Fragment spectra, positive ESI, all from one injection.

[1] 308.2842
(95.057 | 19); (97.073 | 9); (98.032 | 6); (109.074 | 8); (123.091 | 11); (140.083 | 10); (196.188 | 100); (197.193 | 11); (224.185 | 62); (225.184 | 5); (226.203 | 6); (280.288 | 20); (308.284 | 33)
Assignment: Losses from the precursor: CO to 280.288. No confident formula. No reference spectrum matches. It comes off at 6.3 min.

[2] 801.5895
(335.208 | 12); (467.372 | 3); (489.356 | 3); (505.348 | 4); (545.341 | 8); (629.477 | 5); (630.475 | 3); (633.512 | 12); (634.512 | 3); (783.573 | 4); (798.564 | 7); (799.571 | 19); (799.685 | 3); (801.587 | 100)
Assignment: No confident formula. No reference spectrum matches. It comes off at 7.7 min.

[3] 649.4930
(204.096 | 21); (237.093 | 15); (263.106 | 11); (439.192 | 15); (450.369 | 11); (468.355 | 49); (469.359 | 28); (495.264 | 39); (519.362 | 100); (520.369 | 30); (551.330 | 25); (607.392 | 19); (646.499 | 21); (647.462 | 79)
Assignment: No confident formula. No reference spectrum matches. It comes off at 7.7 min.

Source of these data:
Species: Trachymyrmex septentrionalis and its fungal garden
Instrument: impact HD
Study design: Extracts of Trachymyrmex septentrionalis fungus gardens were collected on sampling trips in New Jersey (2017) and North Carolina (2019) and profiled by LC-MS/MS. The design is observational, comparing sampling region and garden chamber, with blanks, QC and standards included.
Extract: dichloromethane:methanol 2:1
Material: fungus garden
Latitude and longitude as deposited: 39.73 N, 74.69 W
Data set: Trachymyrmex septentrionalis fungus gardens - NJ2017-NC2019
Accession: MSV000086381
